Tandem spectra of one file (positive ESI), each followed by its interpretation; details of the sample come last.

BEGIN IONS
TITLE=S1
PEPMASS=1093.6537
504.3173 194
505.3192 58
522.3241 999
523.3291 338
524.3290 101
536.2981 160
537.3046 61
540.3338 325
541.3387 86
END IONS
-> The ion is C56H101O16S2+. Another ion of the same compound would help confirm this. Some main peaks are unassigned, so the spectrum may be mixed. Observed at 4.9 min.

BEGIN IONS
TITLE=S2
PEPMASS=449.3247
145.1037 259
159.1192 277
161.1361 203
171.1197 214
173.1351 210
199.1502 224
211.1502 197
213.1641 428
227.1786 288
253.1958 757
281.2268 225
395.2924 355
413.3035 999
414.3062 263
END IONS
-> The ion is C27H45O5+. A better scan would help confirm this. Some main peaks are unassigned, so the spectrum may be mixed. Observed at 5.0 min.

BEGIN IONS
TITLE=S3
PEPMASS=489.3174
109.1068 16
161.1307 17
203.1795 18 C15H23+
215.1870 18
427.3195 153 C26H44NaO3+
428.3158 28
431.2586 20
431.3021 18
433.3194 20
445.3295 59 C26H46NaO4+
446.3305 29
453.2886 22
471.3117 46 C27H44NaO5+
489.3169 999 C27H46NaO6+ (precursor)
END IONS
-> Ion formula probably C27H46NaO6+. (p = 0.54). Observed at 5.1 min.

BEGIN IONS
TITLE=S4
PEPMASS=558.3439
123.1213 315
126.0254 999
148.0073 809 C4H6NO3S+
159.1219 337
201.1658 739 C12H25S+
213.1691 332
215.1838 603 C13H27S+
236.0617 290
255.2101 316 C19H27+
283.2451 304 C18H35S+
503.2751 325
504.3130 862 C29H46NO4S+
505.3169 331
522.3207 690 C29H48NO5S+
END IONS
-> Ion C29H52NO7S+, likely [M+H]+ of C29H51NO7S; structure open. Likely class: Steroids and steroid derivatives. (p = 0.96). Observed at 5.2 min.
Candidates for C29H51NO7S [M+H]+, with the chance of each: 17% CC(CCC(O)C(C)C(=O)NCCS(=O)(=O)O)C1CCC2C3C(O)CC4CC(O)CCC4(C)C3CCC12C (in silico); 83% something else

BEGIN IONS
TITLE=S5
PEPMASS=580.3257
148.0049 573
150.0065 75
173.9868 148 C5H4NO4S+
195.9711 100
526.2477 102
526.2957 147
527.3042 98
542.2635 85
543.3059 75
544.3049 477
545.3107 165
560.2780 111
562.3074 112
578.2535 999
END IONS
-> The ion is C29H51NNaO7S+. Likely class: Steroids and steroid derivatives. (p = 0.91). Observed at 5.3 min.

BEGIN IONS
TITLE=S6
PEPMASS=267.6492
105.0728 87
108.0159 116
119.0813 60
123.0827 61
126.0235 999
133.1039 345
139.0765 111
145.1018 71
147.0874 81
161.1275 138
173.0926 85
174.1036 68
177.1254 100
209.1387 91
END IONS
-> No formula scored well. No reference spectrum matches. Observed at 5.3 min.

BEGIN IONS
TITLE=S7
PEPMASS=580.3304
148.0069 774 C4H6NO3S+
171.1203 97 C10H19S+
195.9708 101
201.1612 108
204.0240 84
383.3318 105
526.3017 201
544.3036 999
545.3130 260
560.2715 98
562.2359 102
562.3067 130
578.2454 607
578.3224 152
END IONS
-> Ion formula probably C29H51NNaO7S+. A better scan would help confirm this. (p = 0.75). Observed at 5.3 min.

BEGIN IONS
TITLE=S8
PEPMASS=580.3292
148.0067 688 C4H6NO3S+
173.9903 104
526.2928 168
527.3041 111
542.2676 122
544.3062 999
545.3080 270
546.2916 82
557.2557 104
560.2551 109
561.2808 147
562.2839 140
562.3177 125 C29H49NNaO6S+
578.2693 878
END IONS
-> Ion formula probably C29H51NNaO7S+. Likely class: Steroids and steroid derivatives. (p = 0.76). Observed at 5.3 min.

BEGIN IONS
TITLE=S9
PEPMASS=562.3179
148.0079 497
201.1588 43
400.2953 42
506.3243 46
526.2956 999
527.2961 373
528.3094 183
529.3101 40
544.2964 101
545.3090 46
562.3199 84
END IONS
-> Ion formula probably C29H49NNaO6S+. Observed at 5.3 min.

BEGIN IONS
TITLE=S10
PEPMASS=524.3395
126.0261 531
133.1042 278 C7H17S+
147.1193 326 C8H19S+
149.1364 273
159.1208 304 C9H19S+
161.1360 397 C9H21S+
175.1490 342 C13H19+
189.1662 278 C11H25S+
201.1658 860 C12H25S+
215.1810 999
243.2114 266
250.1120 368 C10H20NO4S+
381.3172 473
506.3240 777
END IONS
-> Tentatively 3alpha,7alpha-dihydroxy-5beta-cholestan-26-oyl taurine, CC(CCCC(C)C1CCC2C3C(O)CC4CC(O)CCC4(C)C3CCC12C)C(=O)NCCS(=O)(=O)O or a related isomer (C29H51NO6S, [M+H-H2O]+). Likely class: Steroids and steroid derivatives. (p = 0.51). Observed at 5.4 min.
Candidates for C29H51NO6S [M+H-H2O]+, with the chance of each: 41% 3alpha,7alpha-dihydroxy-5beta-cholestan-26-oyl taurine, CC(CCCC(C)C1CCC2C3C(O)CC4CC(O)CCC4(C)C3CCC12C)C(=O)NCCS(=O)(=O)O; 59% something else

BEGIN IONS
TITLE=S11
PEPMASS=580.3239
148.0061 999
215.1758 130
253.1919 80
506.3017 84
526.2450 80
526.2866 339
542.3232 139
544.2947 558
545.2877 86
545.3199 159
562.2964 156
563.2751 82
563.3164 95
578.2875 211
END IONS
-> Ion formula probably C29H51NNaO7S+. Observed at 5.5 min.

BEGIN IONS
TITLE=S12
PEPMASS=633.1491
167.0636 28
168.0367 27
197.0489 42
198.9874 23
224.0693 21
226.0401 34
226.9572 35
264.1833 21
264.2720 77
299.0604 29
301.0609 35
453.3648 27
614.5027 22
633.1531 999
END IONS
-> Likely siloxane background ion. A better scan would help confirm this. (p = 0.93). Observed at 8.1 min.

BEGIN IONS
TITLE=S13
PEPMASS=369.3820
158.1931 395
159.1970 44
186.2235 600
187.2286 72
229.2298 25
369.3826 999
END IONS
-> The ion is C23H49N2O+. A better scan would help confirm this. Observed at 8.2 min.

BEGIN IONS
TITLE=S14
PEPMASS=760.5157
148.0075 259
184.0753 999 C12H10NO+
185.0797 78
255.1825 41
255.2163 110
462.2587 54 C22H41NO7P+
484.2480 91
486.2633 246 C24H41NO7P+
487.2697 89
502.1987 50
502.2543 91 C24H41NO8P+
END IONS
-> Likely the lipid PS 34:2 (C40H74NO10P, [M+H]+). A better scan would help confirm this. (p = 0.70). Observed at 8.3 min.

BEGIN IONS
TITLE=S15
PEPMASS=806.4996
148.0068 70
184.0412 124
184.0766 999 C12H10NO+
185.0812 200
226.9559 85 C2H5NaO9P+
524.2402 961
525.2366 350
526.2541 294
527.2443 73 C26H40O9P+
626.5876 155
627.5027 73
627.5867 90
750.5809 97
806.5000 678 C42H74NNaO10P+ (precursor)
END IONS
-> Ion formula probably C42H74NNaO10P+. Likely class: Glycerophospholipids. Another ion of the same compound would help confirm this. (p = 0.84). Observed at 8.4 min.

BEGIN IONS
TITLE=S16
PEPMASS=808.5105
146.9850 141 C4H4O4P+
184.0731 407 C5H15NO4P+
524.2380 509 C26H39NO8P+
525.2411 190
526.1827 84 C24H33NO10P+
526.2551 938 C26H41NO8P+
527.2614 334
626.5723 180
627.5431 95
627.5745 82
750.5832 103
751.5757 126
806.4988 304
808.5106 999 C44H75NO10P+ (precursor)
END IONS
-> Ion formula probably C44H75NO10P+. Likely class: Glycerophospholipids. (p = 0.59). Observed at 8.5 min.

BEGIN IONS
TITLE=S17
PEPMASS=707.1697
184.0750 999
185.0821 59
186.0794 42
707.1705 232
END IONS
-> Likely siloxane background ion. A better scan would help confirm this. (p = 0.93). Observed at 8.6 min.

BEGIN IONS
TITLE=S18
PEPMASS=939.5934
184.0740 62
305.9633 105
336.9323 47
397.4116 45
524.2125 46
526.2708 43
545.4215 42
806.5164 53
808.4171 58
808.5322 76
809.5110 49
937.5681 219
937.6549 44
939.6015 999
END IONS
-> Ion formula probably C51H88O13P+. A better scan would help confirm this. Observed at 8.6 min.

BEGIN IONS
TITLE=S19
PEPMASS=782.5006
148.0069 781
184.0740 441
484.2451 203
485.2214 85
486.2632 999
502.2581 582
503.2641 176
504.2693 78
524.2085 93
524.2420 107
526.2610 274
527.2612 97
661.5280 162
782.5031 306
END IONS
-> A weak lead: PS 34:2, C40H74NO10P, [M+Na]+. Another ion of the same compound would help confirm this. (p = 0.66). Observed at 8.7 min.

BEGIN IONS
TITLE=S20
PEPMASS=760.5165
148.0047 176
184.0351 60 C4H11NO5P+
184.0756 999 C12H10NO+
215.1750 65
216.9261 64
226.9508 118
255.2152 74
337.2511 82
339.2647 71
464.2842 143
484.2280 66 C20H39NO10P+
485.2497 68 C21H42O10P+
486.2635 244 C24H41NO7P+
487.2713 118
END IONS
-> Likely the lipid PS 34:2 (C40H74NO10P, [M+H]+). A better scan would help confirm this. (p = 0.77). Observed at 8.8 min.

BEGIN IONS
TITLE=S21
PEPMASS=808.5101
146.9830 98 C4H4O4P+
184.0766 324 C12H10NO+
524.2408 351 C26H39NO8P+
525.2354 98
526.2557 999 C26H41NO8P+
527.2571 288
528.2571 105
626.5426 128
626.5865 122
627.5384 102 C41H71O4+
627.6060 73
750.5804 71
806.5040 248
808.5178 944 C44H75NO10P+ (precursor)
END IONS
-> Likely the lipid PC 36:7;O2 (C44H74NO10P, [M+H]+). A better scan would help confirm this. (p = 0.70). Observed at 8.8 min.

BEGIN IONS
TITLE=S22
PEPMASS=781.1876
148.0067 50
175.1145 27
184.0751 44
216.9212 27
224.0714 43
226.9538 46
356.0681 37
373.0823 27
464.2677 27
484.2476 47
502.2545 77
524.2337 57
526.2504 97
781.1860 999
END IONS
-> Likely siloxane background ion. A better scan would help confirm this. (p = 0.93). Observed at 8.9 min.

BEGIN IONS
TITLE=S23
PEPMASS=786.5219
148.0066 258
158.9695 59
164.0110 58
184.0751 999 C12H10NO+
185.0779 77
226.9504 133
310.9319 46
484.2428 59 C22H40NNaO7P+
486.2624 431
487.2713 88
502.2700 50
503.2634 59
661.5089 93 C35H75NaO7P+
783.2034 55
END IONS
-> Ion formula probably C40H78NNaO10P+. Another ion of the same compound would help confirm this. (p = 0.62). Observed at 9.0 min.

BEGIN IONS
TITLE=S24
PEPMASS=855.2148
223.0585 57
224.0729 40
225.0489 52
226.9573 70
243.9432 39
314.9941 39
355.0597 88
356.0789 47
359.0258 55 C13H11O12+
402.8318 43
431.0889 43
580.1271 42
853.7001 68
855.2096 999 C42H40NaO18+ (precursor)
END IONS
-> Ion formula probably C42H40NaO18+. A better scan would help confirm this. (p = 0.74). Observed at 9.2 min.

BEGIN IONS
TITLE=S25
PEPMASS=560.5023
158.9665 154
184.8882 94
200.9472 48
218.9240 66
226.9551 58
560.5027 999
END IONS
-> The ion is C34H67NNaO3+. Another ion of the same compound would help confirm this. Observed at 9.3 min.

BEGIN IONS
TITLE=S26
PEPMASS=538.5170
200.9588 97
252.2526 54
256.2596 49
264.2099 53
264.2685 999 C18H34N+
265.2693 220
282.2743 142
311.2883 42
END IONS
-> Likely the lipid Cer 34:1;O2 (C34H67NO3, [M+H]+). A better scan would help confirm this. (p = 0.73). Observed at 9.3 min.

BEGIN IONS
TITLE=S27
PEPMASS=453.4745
186.2219 264 C12H28N+
187.2228 34
214.2529 317 C14H32N+
215.2580 44
242.2841 242 C16H36N+
243.2892 49
453.4744 999 C29H61N2O+ (precursor)
END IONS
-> Likely 1-dodecyl-3-hexadecylurea, CCCCCCCCCCCCCCCCNC(=O)NCCCCCCCCCCCC or a close isomer (C29H60N2O, [M+H]+). Likely class: Organic carbonic acids and derivatives. (p = 0.74). Observed at 9.5 min.
Candidates for C29H60N2O [M+H]+, with the chance of each: 74% 1-dodecyl-3-hexadecylurea, CCCCCCCCCCCCCCCCNC(=O)NCCCCCCCCCCCC; 26% something else

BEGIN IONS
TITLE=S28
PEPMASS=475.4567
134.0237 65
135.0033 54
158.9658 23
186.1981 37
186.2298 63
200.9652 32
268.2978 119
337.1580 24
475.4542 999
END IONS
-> The ion is C29H60N2NaO+. Another ion of the same compound would help confirm this. Observed at 9.5 min.

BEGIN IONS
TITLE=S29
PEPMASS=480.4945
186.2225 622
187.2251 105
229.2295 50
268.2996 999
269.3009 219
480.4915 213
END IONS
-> Ion formula probably C31H63N2O+. The selected precursor is its M+1 isotope peak. (p = 0.65). Observed at 9.5 min.

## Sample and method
Source given for the study: animalia
Mass spectrometer: maXis
Preparation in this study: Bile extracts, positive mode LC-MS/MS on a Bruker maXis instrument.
Method: positive mode LC-MS/MS, maXis
Material: bile
Project: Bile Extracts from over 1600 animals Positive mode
